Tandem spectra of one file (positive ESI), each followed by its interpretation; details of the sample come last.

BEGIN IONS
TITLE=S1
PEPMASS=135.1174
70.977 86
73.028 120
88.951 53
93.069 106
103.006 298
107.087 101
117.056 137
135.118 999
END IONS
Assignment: Ion formula probably C10H15+. Elutes at 886 s.

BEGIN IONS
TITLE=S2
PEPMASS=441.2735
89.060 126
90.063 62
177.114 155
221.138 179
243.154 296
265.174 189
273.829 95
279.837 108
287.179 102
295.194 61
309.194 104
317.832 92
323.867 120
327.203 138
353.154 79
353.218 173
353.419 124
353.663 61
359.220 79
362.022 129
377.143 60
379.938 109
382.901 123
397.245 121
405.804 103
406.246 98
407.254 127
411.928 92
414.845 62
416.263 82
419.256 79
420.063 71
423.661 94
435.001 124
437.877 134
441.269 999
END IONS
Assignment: The ion at 221.138 would be the monomer if this is a proton-bound dimer. Elutes at 880 s.

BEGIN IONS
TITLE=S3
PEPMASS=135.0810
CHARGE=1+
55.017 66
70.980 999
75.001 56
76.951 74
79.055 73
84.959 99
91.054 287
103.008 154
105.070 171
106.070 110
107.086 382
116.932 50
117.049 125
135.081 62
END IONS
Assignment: Ion C9H11O+, likely [M+H]+ of C9H10O; structure open. Much of the strong signal is not assigned to this ion. Elutes at 866 s.

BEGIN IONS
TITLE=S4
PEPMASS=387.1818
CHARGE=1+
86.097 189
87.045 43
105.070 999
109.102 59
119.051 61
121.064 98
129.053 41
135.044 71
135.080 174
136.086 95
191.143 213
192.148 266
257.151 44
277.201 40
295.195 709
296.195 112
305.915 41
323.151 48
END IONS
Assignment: Unknown. Elutes at 858 s.

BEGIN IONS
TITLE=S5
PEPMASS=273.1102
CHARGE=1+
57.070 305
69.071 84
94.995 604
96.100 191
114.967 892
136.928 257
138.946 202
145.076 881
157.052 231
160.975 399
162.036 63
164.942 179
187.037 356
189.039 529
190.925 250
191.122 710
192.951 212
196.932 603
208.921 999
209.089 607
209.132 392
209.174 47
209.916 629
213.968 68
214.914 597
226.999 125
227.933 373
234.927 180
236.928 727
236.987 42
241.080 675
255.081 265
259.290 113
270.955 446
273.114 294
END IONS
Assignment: No confident match or formula. Elutes at 862 s.

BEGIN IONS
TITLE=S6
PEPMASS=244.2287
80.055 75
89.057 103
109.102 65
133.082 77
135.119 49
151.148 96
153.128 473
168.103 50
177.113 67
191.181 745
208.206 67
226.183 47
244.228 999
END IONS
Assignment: Ion formula probably C14H30NO2+. This ion alone may not settle the call. Elutes at 896 s.

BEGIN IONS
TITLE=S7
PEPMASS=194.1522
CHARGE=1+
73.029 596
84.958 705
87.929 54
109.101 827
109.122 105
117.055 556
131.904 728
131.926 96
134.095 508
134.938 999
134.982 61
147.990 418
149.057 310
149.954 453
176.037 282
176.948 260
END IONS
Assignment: The ion is C10H21NNaO+. This ion alone may not settle the call. Much of the strong signal is not assigned to this ion. Elutes at 864 s.

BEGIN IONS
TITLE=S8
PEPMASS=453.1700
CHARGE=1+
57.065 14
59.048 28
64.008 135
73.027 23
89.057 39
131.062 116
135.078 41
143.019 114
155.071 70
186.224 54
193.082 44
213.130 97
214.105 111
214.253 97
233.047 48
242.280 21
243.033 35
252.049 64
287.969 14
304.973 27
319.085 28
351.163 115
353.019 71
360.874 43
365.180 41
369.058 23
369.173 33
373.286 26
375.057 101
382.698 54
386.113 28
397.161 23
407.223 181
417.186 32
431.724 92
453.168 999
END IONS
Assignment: Unassigned. Elutes at 864 s.

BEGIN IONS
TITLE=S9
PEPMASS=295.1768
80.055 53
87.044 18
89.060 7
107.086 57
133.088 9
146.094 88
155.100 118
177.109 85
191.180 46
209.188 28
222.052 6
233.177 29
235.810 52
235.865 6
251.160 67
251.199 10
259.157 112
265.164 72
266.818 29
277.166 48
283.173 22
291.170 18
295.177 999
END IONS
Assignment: Mass differences fit H2O to 277.166, CH2O to 265.164. Elutes at 893 s.

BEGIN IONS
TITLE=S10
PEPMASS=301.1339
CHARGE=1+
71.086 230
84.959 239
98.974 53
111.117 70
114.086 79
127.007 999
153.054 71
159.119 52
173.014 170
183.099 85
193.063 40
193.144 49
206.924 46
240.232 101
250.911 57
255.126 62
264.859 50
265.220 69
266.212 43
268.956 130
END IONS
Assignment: Formula candidates: C11H27O5P2+, score 0.18. Elutes at 860 s.

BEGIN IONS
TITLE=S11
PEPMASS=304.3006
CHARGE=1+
58.066 60 C3H8N+
69.069 39
91.054 166 C7H7+
91.074 24
125.058 46
133.100 22 C10H13+
140.117 20
146.931 19
212.237 399 C14H30N+ (loss of C7H8)
214.120 19
240.148 21
304.301 999 C21H38N+ (precursor)
END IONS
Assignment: The ion is C21H38N+. A better scan would help confirm this. (p = 0.96). Elutes at 867 s.

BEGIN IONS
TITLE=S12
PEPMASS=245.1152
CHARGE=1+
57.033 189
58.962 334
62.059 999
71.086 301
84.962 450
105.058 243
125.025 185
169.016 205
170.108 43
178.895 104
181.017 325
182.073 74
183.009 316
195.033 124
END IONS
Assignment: Not annotated. Elutes at 852 s.

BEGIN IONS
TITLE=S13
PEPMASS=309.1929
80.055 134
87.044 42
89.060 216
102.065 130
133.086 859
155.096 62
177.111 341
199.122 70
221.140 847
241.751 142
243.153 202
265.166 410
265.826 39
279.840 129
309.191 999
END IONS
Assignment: Formula candidates: C15H25N4O3+, score 0.61. The first would be C15H24N4O3 as [M+H]+. If C15H25N4O3+: peaks explained: 265.166 C13H21N4O2+, 87.044 C4H7O2+. Elutes at 879 s.

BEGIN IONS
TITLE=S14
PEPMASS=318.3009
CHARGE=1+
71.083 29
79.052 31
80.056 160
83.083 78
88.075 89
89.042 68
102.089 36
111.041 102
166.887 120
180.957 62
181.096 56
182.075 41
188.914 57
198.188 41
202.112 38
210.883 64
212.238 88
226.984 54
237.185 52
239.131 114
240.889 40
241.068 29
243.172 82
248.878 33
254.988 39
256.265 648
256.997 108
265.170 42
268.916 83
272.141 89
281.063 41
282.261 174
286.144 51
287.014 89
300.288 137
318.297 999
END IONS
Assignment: Mass differences fit H2O to 300.288. Formula candidates: C18H40NO3+, score 0.28. Elutes at 857 s.

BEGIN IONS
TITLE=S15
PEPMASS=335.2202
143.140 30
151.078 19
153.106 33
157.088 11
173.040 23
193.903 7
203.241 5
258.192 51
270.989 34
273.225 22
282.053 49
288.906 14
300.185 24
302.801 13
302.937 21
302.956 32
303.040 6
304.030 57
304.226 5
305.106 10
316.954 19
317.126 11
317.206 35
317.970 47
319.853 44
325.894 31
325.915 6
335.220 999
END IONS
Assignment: Ion formula probably C18H32NaO4+. A better scan would help confirm this. Elutes at 855 s.

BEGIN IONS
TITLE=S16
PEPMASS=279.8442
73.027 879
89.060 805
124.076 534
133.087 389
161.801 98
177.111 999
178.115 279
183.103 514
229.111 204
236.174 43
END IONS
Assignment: No annotation. Elutes at 889 s.

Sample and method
Sample origin: Mus musculus
Instrument: 6545 Q-TOF LC/MS
Preparation in this study: BALF extracted with chloroform-methanol-water (1:3:1); Agilent 6545 Q-TOF, Poroshell 120 SB-C18 reversed-phase column, positive ESI mode, MS1 threshold 1E4, MS2 1E3.
Sample: material: bronchoalveolar lavage fluid; health: ARDS; extract: chloroform-methanol-water (1:3:1); treatment: ARDS, sham treatment; latitude and longitude as deposited: 40.00 N, 83.02 W
Dataset: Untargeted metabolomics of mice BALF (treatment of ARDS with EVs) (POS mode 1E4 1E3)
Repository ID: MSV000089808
